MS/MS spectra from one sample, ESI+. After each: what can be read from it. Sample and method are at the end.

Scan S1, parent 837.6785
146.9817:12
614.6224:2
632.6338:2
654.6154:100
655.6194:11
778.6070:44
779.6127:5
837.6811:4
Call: Likely the lipid SM 42:1;O2 (C47H95N2O6P, [M+Na]+). RT = 24.3 min.
Peak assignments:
  837.6811: C47H95N2NaO6P+ precursor
  778.6070: C44H86NNaO6P+ (loss of C3H9N)
  146.9817: C2H5NaO4P+

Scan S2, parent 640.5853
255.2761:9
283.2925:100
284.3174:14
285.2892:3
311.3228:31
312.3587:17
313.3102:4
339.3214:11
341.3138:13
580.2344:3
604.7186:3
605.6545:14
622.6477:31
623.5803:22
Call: Ion formula C39H78NO5+; adduct and structure open. This scan alone may not settle the call. Some main peaks are unassigned, so the spectrum may be mixed. RT = 24.4 min

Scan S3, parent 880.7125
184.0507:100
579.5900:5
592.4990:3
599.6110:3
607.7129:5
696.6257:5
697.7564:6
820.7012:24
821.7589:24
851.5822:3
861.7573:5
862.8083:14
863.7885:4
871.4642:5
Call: A weak lead: PC 44:2, C52H100NO8P, [M+H-H2O]+. RT = 24.4 min.
Peak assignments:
  697.7564: C50H97+
  696.6257: C46H82NO3+
  184.0507: C12H8O2+•

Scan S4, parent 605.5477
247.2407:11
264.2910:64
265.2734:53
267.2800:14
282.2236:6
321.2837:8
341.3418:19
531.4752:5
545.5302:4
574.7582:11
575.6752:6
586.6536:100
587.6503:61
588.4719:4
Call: Ion formula probably C39H73O4+. This scan alone may not settle the call. RT = 24.4 min

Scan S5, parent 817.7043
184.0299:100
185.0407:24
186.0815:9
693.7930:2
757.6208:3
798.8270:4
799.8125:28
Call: A weak lead: SM 42:1;O2, C47H95N2O6P, [M+H]+. The selected precursor is its M+2 isotope peak. RT = 24.4 min

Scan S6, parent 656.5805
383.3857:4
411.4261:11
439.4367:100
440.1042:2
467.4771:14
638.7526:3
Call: Ion formula probably C39H78NO6+. RT = 24.4 min

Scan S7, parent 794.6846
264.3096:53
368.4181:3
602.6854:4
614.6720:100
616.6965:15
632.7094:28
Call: Likely formula C48H93NO8 ([M+H-H2O]+, ion C48H92NO7+). Likely class: Sphingolipids. This scan alone may not settle the call. RT = 24.5 min

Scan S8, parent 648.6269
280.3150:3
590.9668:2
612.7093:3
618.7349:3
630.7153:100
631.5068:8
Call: Ion formula probably C42H82NO3+. Another ion of the same compound would help confirm this. Some main peaks are unassigned, so the spectrum may be mixed. RT = 24.5 min

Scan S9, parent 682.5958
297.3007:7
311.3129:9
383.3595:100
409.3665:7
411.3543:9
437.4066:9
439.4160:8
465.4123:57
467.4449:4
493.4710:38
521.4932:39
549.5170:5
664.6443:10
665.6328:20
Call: Ion formula C41H80NO6+; adduct and structure open. This scan alone may not settle the call. RT = 24.6 min

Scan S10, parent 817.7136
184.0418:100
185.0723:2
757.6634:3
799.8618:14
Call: Ion formula probably C47H98N2O6P+. This scan alone may not settle the call. Some main peaks are unassigned, so the spectrum may be mixed. RT = 24.6 min

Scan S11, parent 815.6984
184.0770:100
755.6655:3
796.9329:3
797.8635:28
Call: Ion formula probably C47H96N2O6P+. This scan alone may not settle the call. RT = 24.6 min

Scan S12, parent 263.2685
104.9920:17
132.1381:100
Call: Ion formula probably C14H35N2O2+. RT = 24.7 min.
Peak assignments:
  132.1381: C7H18NO+

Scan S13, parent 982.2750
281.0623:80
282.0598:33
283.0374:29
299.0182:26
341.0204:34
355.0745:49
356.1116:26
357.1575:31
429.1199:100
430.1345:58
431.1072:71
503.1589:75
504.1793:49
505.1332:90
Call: Ion formula probably C43H52NO25+. This scan alone may not settle the call. RT = 24.7 min.
Peak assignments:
  505.1332: C24H25O12+
  504.1793: C32H26NO5+
  503.1589: C18H31O16+
  430.1345: C18H24NO11+
  429.1199: C25H19NO6+•
  357.1575: C20H23NO5+•
  356.1116: C19H18NO6+
  341.0204: C6H13O16+
  282.0598: C12H12NO7+

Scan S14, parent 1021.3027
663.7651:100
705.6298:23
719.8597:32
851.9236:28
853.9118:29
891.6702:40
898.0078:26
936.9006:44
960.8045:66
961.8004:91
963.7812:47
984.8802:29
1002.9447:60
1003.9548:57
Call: Ion formula probably C47H54N2NaO22+. Another ion of the same compound would help confirm this. RT = 24.7 min

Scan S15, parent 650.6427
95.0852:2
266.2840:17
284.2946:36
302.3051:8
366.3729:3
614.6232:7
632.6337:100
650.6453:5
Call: A weak lead: Cer 42:1;O2, C42H83NO3, [M+H]+. RT = 24.8 min.
Peak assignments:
  650.6453: C42H84NO3+ precursor
  632.6337: C42H82NO2+ (loss of H2O)
  614.6232: C42H80NO+ (loss of 2 H2O)
  302.3051: C18H40NO2+
  284.2946: C18H38NO+
  266.2840: C18H36N+

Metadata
Mass spectrometer: LTQ Velos ETD
Study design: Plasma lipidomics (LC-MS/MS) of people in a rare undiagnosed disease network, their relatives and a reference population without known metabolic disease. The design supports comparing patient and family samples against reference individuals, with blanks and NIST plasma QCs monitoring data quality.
Run type: pooled QC
Method: LC-MS/MS lipidomics positive mode
Project: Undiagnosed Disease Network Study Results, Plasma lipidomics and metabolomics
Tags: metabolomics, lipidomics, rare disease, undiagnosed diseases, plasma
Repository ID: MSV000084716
